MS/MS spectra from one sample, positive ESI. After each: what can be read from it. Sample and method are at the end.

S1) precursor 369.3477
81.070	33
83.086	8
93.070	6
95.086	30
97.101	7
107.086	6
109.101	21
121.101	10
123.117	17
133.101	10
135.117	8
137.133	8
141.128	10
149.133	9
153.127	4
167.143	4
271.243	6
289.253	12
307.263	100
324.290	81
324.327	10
Mass differences fit C2H7N to 324.290. Low-mass fragments fit 149.133 C11H17+, 141.128 C9H17O+, 137.133 C10H17+, 135.117 C10H15+, 133.101 C10H13+, 123.117 C9H15+, 121.101 C9H13+, 109.101 C8H13+, 107.086 C8H11+, 97.101 C7H13+, 95.086 C7H11+, 93.070 C7H9+, 83.086 C6H11+, 81.070 C6H9+. Tentative formulas, best first: C22H45N2O2+ (80% of fragment height). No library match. Observed at 632 s.

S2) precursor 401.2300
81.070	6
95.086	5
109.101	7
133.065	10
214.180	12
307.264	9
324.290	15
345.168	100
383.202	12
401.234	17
Mass differences fit C4H8 to 345.168. Low-mass fragments fit 109.101 C8H13+, 95.086 C7H11+, 81.070 C6H9+. No confident formula. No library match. Observed at 625 s.

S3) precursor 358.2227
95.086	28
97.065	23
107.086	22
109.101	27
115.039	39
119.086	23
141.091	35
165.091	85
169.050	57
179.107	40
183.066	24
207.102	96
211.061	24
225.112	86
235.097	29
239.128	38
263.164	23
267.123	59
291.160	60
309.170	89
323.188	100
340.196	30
Ion C18H32NO6+, likely [M+NH4]+ of C18H28O6; structure open. Confidence 0.94. Observed at 556 s.
Peak assignments: m/z 95.086 C7H11+; m/z 97.065 C6H9O+; m/z 107.086 C8H11+; m/z 109.101 C8H13+; m/z 115.039 C5H7O3+; m/z 119.086 C9H11+; m/z 141.091 C8H13O2+; m/z 165.091 C10H13O2+; m/z 169.050 C8H9O4+; m/z 179.107 C11H15O2+; m/z 183.066 C9H11O4+; m/z 225.112 C12H17O4+; m/z 239.128 C13H19O4+; m/z 263.164 C16H23O3+ loss of C2H9NO3; m/z 291.160 C17H23O4+ loss of CH9NO2; m/z 309.170 C17H25O5+ loss of CH7NO

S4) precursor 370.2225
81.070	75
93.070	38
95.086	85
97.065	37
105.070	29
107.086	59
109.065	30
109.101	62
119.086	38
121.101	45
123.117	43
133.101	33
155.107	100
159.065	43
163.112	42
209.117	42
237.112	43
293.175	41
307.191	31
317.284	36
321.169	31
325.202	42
Ion formula probably C19H32NO6+. Confidence 0.81. Observed at 579 s.
Peak assignments: m/z 81.070 C6H9+; m/z 93.070 C7H9+; m/z 95.086 C7H11+; m/z 97.065 C6H9O+; m/z 105.070 C8H9+; m/z 107.086 C8H11+; m/z 109.065 C7H9O+; m/z 109.101 C8H13+; m/z 119.086 C9H11+; m/z 121.101 C9H13+; m/z 123.117 C9H15+; m/z 133.101 C10H13+; m/z 155.107 C9H15O2+; m/z 159.065 C7H11O4+; m/z 163.112 C11H15O+; m/z 209.117 C12H17O3+; m/z 237.112 C13H17O4+; m/z 293.175 C17H25O4+ loss of C2H7NO2; m/z 307.191 C18H27O4+ loss of CH5NO2; m/z 325.202 C18H29O5+ loss of CH3NO

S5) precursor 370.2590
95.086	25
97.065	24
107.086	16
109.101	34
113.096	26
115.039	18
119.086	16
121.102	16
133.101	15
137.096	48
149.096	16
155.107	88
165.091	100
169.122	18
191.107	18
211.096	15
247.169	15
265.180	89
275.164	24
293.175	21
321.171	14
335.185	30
Ion formula probably C20H36NO5+. Confidence 0.85. Observed at 565 s.
Peak assignments: m/z 95.086 C7H11+; m/z 97.065 C6H9O+; m/z 107.086 C8H11+; m/z 109.101 C8H13+; m/z 113.096 C7H13O+; m/z 115.039 C5H7O3+; m/z 119.086 C9H11+; m/z 121.102 C9H13+; m/z 133.101 C10H13+; m/z 137.096 C9H13O+; m/z 149.096 C10H13O+; m/z 155.107 C9H15O2+; m/z 165.091 C10H13O2+; m/z 169.122 C10H17O2+; m/z 191.107 C12H15O2+; m/z 211.096 C11H15O4+; m/z 265.180 C16H25O3+; m/z 275.164 C17H23O3+ loss of C3H13NO2; m/z 293.175 C17H25O4+ loss of C3H11NO

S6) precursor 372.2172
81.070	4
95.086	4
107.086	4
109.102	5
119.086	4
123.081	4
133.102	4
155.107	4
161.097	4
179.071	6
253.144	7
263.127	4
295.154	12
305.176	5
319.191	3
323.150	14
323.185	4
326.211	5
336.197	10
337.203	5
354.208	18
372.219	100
Composition C22H30NO4+; not identified further. Confidence 0.97. Observed at 486 s.
Peak assignments: m/z 81.070 C6H9+; m/z 95.086 C7H11+; m/z 107.086 C8H11+; m/z 109.102 C8H13+; m/z 119.086 C9H11+; m/z 123.081 C8H11O+; m/z 133.102 C10H13+; m/z 155.107 C9H15O2+; m/z 161.097 C11H13O+; m/z 179.071 C10H11O3+; m/z 253.144 C14H21O4+; m/z 305.176 C18H25O4+ loss of C4H5N; m/z 319.191 C19H27O4+ loss of C3H3N; m/z 326.211 C21H28NO2+ loss of CH2O2; m/z 336.197 C22H26NO2+ loss of 2 H2O; m/z 372.219 precursor

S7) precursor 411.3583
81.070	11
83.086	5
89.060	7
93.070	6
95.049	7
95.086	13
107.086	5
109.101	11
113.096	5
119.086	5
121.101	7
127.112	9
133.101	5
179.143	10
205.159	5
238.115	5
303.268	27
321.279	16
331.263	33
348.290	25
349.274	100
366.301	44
Ion formula probably C24H47N2O3+. Another ion of the same compound would help confirm this. Confidence 0.57. Observed at 625 s.
Peak assignments: m/z 81.070 C6H9+; m/z 83.086 C6H11+; m/z 93.070 C7H9+; m/z 95.049 C6H7O+; m/z 95.086 C7H11+; m/z 107.086 C8H11+; m/z 109.101 C8H13+; m/z 113.096 C7H13O+; m/z 119.086 C9H11+; m/z 121.101 C9H13+; m/z 127.112 C8H15O+; m/z 133.101 C10H13+; m/z 179.143 C12H19O+; m/z 205.159 C14H21O+; m/z 303.268 C21H35O+; m/z 321.279 C21H37O2+ loss of C3H10N2O; m/z 348.290 C22H38NO2+ loss of C2H9NO; m/z 366.301 C22H40NO3+ loss of C2H7N

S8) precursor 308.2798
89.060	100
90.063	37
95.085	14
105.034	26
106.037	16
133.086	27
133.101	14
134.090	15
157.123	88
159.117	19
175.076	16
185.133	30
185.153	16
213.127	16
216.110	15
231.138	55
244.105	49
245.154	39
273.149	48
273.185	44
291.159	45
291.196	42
Low-mass fragments fit 95.085 C7H11+, 89.060 C4H9O2+. Possible markers: 89.060 (polyethylene glycol unit). No confident formula. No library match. Observed at 567 s.

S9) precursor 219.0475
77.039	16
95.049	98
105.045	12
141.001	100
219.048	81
[M+H]+ of C12H10O2S, probably Diphenylsulfone, O=S(=O)(c1ccccc1)c1ccccc1. Likely class: Benzene and substituted derivatives. Confidence 0.90. Observed at 505 s.
Ranked candidates for C12H10O2S [M+H]+: Diphenylsulfone, O=S(=O)(c1ccccc1)c1ccccc1 90%; not listed 10%
Peak assignments: m/z 77.039 C6H5+ phenyl; m/z 95.049 C6H7O+; m/z 141.001 C6H5O2S+ (piece *S(=O)(=O)c1ccccc1); m/z 219.048 precursor

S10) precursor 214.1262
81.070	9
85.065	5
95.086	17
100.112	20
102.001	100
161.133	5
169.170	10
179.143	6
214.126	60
[M+H]+ of C11H19NOS, probably Octhilinone, CCCCCCCCn1sccc1=O. Confidence 0.87. Observed at 559 s.
Ranked candidates for C11H19NOS [M+H]+: Octhilinone, CCCCCCCCn1sccc1=O 87%; not listed 13%
Peak assignments: m/z 81.070 C6H9+; m/z 85.065 C5H9O+; m/z 95.086 C7H11+; m/z 100.112 C6H14N+; m/z 102.001 C3H4NOS+; m/z 214.126 precursor

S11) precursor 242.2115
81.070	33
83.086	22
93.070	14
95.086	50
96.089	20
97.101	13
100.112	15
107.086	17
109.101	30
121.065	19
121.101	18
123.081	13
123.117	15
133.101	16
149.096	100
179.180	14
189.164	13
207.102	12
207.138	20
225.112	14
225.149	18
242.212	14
Composition C14H28NO2+; not identified further. Confidence 0.91. Observed at 500 s.
Peak assignments: m/z 81.070 C6H9+; m/z 83.086 C6H11+; m/z 93.070 C7H9+; m/z 95.086 C7H11+; m/z 97.101 C7H13+; m/z 107.086 C8H11+; m/z 109.101 C8H13+; m/z 121.065 C8H9O+; m/z 121.101 C9H13+; m/z 123.081 C8H11O+; m/z 123.117 C9H15+; m/z 133.101 C10H13+; m/z 179.180 C13H23+ loss of CH5NO2; m/z 189.164 C14H21+ loss of 2 H2O + NH3; m/z 242.212 precursor

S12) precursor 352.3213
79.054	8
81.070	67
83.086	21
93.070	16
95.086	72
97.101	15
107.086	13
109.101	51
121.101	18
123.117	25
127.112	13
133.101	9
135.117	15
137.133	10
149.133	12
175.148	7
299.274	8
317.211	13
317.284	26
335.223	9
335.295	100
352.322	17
A weak lead: FA 22:3, C22H38O2, [M+NH4]+. Confidence 0.55. Observed at 584 s.
Peak assignments: m/z 79.054 C6H7+; m/z 81.070 C6H9+; m/z 83.086 C6H11+; m/z 93.070 C7H9+; m/z 95.086 C7H11+; m/z 97.101 C7H13+; m/z 107.086 C8H11+; m/z 109.101 C8H13+; m/z 121.101 C9H13+; m/z 123.117 C9H15+; m/z 127.112 C8H15O+; m/z 133.101 C10H13+; m/z 135.117 C10H15+; m/z 137.133 C10H17+; m/z 149.133 C11H17+; m/z 175.148 C13H19+; m/z 299.274 C22H35+ loss of 2 H2O + NH3; m/z 317.284 C22H37O+ loss of H2O + NH3; m/z 335.295 C22H39O2+ loss of NH3; m/z 352.322 precursor

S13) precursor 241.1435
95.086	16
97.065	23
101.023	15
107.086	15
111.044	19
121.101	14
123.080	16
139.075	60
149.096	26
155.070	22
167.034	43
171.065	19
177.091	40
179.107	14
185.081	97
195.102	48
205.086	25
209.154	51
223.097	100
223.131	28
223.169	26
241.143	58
Ion C13H21O4+, likely [M+H]+ of C13H20O4; structure open. Confidence 0.84. Observed at 516 s.
Peak assignments: m/z 95.086 C7H11+; m/z 97.065 C6H9O+; m/z 101.023 C4H5O3+; m/z 107.086 C8H11+; m/z 111.044 C6H7O2+; m/z 121.101 C9H13+; m/z 123.080 C8H11O+; m/z 139.075 C8H11O2+; m/z 149.096 C10H13O+ loss of C3H8O3; m/z 155.070 C8H11O3+ loss of C5H10O; m/z 171.065 C8H11O4+ loss of C5H10; m/z 177.091 C11H13O2+ loss of C2H8O2; m/z 179.107 C11H15O2+ loss of C2H6O2; m/z 185.081 C9H13O4+ loss of C4H8; m/z 195.102 C11H15O3+ loss of C2H6O; m/z 241.143 precursor

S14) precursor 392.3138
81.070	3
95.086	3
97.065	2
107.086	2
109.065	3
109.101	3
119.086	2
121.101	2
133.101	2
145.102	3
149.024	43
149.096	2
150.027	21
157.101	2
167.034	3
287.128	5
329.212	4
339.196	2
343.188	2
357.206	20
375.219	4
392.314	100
Low-mass fragments fit 149.096 C10H13O+, 145.102 C11H13+, 133.101 C10H13+, 121.101 C9H13+, 119.086 C9H11+, 109.101 C8H13+, 109.065 C7H9O+, 95.086 C7H11+, 81.070 C6H9+. No confident formula. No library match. Observed at 585 s.

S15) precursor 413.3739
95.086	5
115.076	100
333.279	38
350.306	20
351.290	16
Low-mass fragments fit 115.076 C6H11O2+. Tentative formulas, best first: C24H49N2O3+ (75% of fragment height). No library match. Observed at 604 s.

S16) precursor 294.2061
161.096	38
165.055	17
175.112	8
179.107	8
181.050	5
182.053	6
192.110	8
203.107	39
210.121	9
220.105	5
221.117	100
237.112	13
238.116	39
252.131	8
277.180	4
Ion formula probably C17H28NO3+. This scan alone may not settle the call. Confidence 0.77. Observed at 621 s.
Peak assignments: m/z 161.096 C11H13O+; m/z 165.055 C9H9O3+; m/z 175.112 C12H15O+; m/z 179.107 C11H15O2+; m/z 221.117 C13H17O3+ loss of C4H11N; m/z 277.180 C17H25O3+ loss of NH3

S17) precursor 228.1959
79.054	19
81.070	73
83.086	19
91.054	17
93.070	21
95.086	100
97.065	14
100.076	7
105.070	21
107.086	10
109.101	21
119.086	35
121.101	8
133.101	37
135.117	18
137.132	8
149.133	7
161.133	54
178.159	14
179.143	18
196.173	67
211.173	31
Low-mass fragments fit 137.132 C10H17+, 109.101 C8H13+, 100.076 C5H10NO+, 97.065 C6H9O+, 95.086 C7H11+, 83.086 C6H11+, 81.070 C6H9+. No confident formula. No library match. Observed at 503 s.

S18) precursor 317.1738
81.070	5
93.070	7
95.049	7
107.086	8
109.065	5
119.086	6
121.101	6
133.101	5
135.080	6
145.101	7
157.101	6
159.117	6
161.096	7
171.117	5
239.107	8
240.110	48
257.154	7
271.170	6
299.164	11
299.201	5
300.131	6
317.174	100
Composition C19H25O4+; not identified further. Confidence 1.00. Observed at 546 s.
Peak assignments: m/z 81.070 C6H9+; m/z 93.070 C7H9+; m/z 95.049 C6H7O+; m/z 107.086 C8H11+; m/z 109.065 C7H9O+; m/z 119.086 C9H11+; m/z 121.101 C9H13+; m/z 133.101 C10H13+; m/z 135.080 C9H11O+; m/z 145.101 C11H13+; m/z 157.101 C12H13+; m/z 159.117 C12H15+; m/z 161.096 C11H13O+; m/z 171.117 C13H15+; m/z 239.107 C16H15O2+ loss of C3H10O2; m/z 257.154 C17H21O2+ loss of C2H4O2; m/z 271.170 C18H23O2+ loss of CH2O2; m/z 299.164 C19H23O3+ loss of H2O; m/z 317.174 precursor

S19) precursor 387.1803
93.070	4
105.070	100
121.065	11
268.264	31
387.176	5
Ion C22H27O6+, likely [M+H]+ of C22H26O6; structure open. Confidence 0.88. Observed at 532 s.
Ranked candidates for C22H26O6 [M+H]+: Cc1ccc(C2OC3COC(c4ccc(C)cc4)OC3C(C(O)CO)O2)cc1 51%; Cc1ccc(C2OCC(C3OC(c4ccc(C)cc4)OC3C(O)CO)O2)cc1 5%; Cc1ccc(C2OCC(C(O)C(O)C3COC(c4ccc(C)cc4)O3)O2)cc1 4%; not listed 40%
Peak assignments: m/z 93.070 C7H9+; m/z 105.070 C8H9+; m/z 121.065 C8H9O+; m/z 387.176 precursor

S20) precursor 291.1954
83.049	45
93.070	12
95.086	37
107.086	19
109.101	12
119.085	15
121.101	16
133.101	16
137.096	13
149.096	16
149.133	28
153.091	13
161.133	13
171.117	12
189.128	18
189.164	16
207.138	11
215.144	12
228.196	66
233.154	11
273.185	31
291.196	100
Composition C18H27O3+; not identified further. Confidence 1.00. Observed at 504 s.
Peak assignments: m/z 83.049 C5H7O+; m/z 93.070 C7H9+; m/z 95.086 C7H11+; m/z 107.086 C8H11+; m/z 109.101 C8H13+; m/z 119.085 C9H11+; m/z 121.101 C9H13+; m/z 133.101 C10H13+; m/z 137.096 C9H13O+; m/z 149.096 C10H13O+; m/z 149.133 C11H17+; m/z 153.091 C9H13O2+; m/z 161.133 C12H17+; m/z 171.117 C13H15+; m/z 189.128 C13H17O+; m/z 189.164 C14H21+; m/z 207.138 C13H19O2+ loss of C5H8O; m/z 215.144 C15H19O+ loss of C3H8O2; m/z 233.154 C15H21O2+ loss of C3H6O; m/z 273.185 C18H25O2+ loss of H2O; m/z 291.196 precursor

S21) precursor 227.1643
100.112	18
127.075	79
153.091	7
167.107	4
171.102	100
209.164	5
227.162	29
Ion C13H23O3+, likely [M+H]+ of C13H22O3; structure open. Confidence 0.85. Observed at 520 s.
Peak assignments: m/z 127.075 C7H11O2+; m/z 153.091 C9H13O2+ loss of C4H10O; m/z 167.107 C10H15O2+ loss of C3H8O; m/z 171.102 C9H15O3+ loss of C4H8; m/z 227.162 precursor

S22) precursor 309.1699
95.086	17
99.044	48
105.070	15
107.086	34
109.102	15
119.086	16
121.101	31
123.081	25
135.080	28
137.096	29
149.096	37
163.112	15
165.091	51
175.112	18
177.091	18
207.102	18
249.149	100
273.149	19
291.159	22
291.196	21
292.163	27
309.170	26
Composition C17H25O5+; not identified further. This scan alone may not settle the call. Confidence 0.98. Observed at 528 s.
Peak assignments: m/z 95.086 C7H11+; m/z 99.044 C5H7O2+; m/z 105.070 C8H9+; m/z 107.086 C8H11+; m/z 109.102 C8H13+; m/z 119.086 C9H11+; m/z 121.101 C9H13+; m/z 123.081 C8H11O+; m/z 135.080 C9H11O+; m/z 137.096 C9H13O+; m/z 149.096 C10H13O+; m/z 163.112 C11H15O+; m/z 165.091 C10H13O2+; m/z 175.112 C12H15O+; m/z 177.091 C11H13O2+; m/z 207.102 C12H15O3+; m/z 249.149 C15H21O3+ loss of C2H4O2; m/z 273.149 C17H21O3+ loss of 2 H2O; m/z 291.159 C17H23O4+ loss of H2O; m/z 309.170 precursor

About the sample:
Source given for the study: Ocean Environmental Samples
MS platform: Q Exactive
Method: Q Exactive
Setting: ocean, CCE P2107 cruise
Dataset: 220420 CCEP2107JA EnvMetabOrbi
Tags: Ocean
Repository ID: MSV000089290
